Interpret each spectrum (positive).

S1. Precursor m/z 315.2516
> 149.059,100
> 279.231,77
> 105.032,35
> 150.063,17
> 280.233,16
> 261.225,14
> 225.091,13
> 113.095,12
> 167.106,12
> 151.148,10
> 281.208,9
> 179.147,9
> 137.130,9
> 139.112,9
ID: Ion formula probably C18H35O4+. tR 303 s.

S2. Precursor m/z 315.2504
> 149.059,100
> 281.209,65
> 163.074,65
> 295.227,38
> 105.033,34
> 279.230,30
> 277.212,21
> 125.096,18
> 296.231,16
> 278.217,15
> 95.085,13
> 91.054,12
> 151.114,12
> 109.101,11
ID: Ion formula probably C18H35O4+. This ion alone may not settle the call. tR 315 s.

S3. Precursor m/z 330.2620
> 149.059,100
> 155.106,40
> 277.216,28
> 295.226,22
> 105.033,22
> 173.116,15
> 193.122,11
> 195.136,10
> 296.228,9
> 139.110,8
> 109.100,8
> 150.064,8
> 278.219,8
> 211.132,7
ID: Ion formula probably C18H36NO4+. tR 320 s.
Peak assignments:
  105.033: C7H5O+
  109.100: C8H13+
  139.110: C9H15O+ loss of C9H21NO3
  149.059: C9H9O2+ loss of C9H27NO2
  155.106: C9H15O2+ loss of C9H21NO2
  173.116: C9H17O3+ loss of C9H19NO
  277.216: C18H29O2+ loss of 2 H2O + NH3
  295.226: C18H31O3+ loss of H2O + NH3

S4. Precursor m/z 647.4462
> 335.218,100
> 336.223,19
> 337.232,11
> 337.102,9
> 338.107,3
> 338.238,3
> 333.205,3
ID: Ion formula probably C36H64NaO8+. This scan alone may not settle the call. tR 314 s.

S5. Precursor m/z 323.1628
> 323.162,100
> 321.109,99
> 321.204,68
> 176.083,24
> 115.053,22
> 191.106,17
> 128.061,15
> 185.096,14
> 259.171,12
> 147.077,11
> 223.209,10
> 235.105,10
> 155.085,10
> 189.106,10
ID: Ion formula probably C21H23O3+. This scan alone may not settle the call. tR 315 s.

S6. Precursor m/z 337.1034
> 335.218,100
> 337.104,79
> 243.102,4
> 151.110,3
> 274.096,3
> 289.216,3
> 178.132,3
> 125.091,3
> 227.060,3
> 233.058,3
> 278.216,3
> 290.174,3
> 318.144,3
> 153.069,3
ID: Ion formula probably C18H18NaO5+. This ion alone may not settle the call. tR 318 s.

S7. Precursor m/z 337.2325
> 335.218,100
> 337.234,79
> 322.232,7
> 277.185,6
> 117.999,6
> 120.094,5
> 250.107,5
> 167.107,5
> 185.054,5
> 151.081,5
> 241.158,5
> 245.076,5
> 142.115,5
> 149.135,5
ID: Ion formula probably C18H34NaO4+. This ion alone may not settle the call. tR 308 s.

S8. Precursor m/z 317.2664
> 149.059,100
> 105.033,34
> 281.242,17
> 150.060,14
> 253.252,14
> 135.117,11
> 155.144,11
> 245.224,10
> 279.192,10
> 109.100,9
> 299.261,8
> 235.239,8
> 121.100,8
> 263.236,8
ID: Ion formula probably C18H37O4+. tR 334 s.

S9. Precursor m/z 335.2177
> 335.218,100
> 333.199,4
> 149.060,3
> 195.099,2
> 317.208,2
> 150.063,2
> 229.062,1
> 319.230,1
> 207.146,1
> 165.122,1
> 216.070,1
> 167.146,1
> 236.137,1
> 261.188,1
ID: Ion formula probably C20H31O4+. This scan alone may not settle the call. tR 319 s.

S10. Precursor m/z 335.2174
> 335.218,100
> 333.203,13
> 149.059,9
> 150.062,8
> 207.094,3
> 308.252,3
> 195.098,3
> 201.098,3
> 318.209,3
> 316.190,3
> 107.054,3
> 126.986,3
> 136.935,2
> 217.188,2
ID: Ion formula probably C18H32NaO4+. This ion alone may not settle the call. tR 305 s.

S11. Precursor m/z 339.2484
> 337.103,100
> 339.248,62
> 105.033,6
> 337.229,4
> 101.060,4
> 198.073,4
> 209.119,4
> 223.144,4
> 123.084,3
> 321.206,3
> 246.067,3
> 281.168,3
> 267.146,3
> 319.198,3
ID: Ion formula probably C18H36NaO4+. This scan alone may not settle the call. tR 334 s.

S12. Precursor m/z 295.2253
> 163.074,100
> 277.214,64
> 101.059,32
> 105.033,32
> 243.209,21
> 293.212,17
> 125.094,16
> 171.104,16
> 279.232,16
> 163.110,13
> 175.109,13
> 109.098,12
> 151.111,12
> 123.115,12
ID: Ion formula probably C18H31O3+. This scan alone may not settle the call. tR 303 s.

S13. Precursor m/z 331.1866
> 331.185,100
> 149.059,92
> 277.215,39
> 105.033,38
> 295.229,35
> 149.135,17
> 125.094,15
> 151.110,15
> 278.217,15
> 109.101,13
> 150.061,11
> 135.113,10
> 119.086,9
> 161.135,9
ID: Ion formula probably C20H27O4+. This scan alone may not settle the call. tR 317 s.
Peak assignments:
  105.033: C7H5O+
  109.101: C8H13+
  119.086: C9H11+
  125.094: C8H13O+
  149.059: C9H9O2+ loss of C11H18O2
  151.110: C10H15O+ loss of C10H12O3
  331.185: C20H27O4+ precursor

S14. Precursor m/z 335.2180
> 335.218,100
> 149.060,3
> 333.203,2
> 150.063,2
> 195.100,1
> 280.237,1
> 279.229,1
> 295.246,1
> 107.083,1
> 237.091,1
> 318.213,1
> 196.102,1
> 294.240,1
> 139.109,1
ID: Ion formula probably C20H31O4+. This scan alone may not settle the call. tR 314 s.

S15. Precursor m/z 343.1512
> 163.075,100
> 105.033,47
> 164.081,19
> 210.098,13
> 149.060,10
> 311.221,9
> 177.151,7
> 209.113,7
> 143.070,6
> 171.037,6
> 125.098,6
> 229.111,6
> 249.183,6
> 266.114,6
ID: Tentatively Di(propylene glycol) dibenzoate, CC(COCC(C)OC(=O)c1ccccc1)OC(=O)c1ccccc1 (C20H22O5, [M+H]+). tR 325 s.
Peak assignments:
  105.033: C7H5O+
  143.070: C7H11O3+
  149.060: C9H9O2+ loss of C11H14O3
  163.075: C10H11O2+ loss of C10H12O3
Ranked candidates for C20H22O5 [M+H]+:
  Di(propylene glycol) dibenzoate, CC(COCC(C)OC(=O)c1ccccc1)OC(=O)c1ccccc1, p=52%
  2-(2-benzoyloxypropoxy)propyl benzoate, CC(COC(=O)c1ccccc1)OCC(C)OC(=O)c1ccccc1, p=7%
  3-(3-benzoyloxypropoxy)propyl benzoate, O=C(OCCCOCCCOC(=O)c1ccccc1)c1ccccc1, p=6%
  something else, p=35%

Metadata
Sample origin: Homo sapiens
Mass spectrometer: maXis
Preparation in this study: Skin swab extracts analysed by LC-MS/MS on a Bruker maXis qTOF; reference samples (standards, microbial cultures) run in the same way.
Sample: material: skin swab
Study: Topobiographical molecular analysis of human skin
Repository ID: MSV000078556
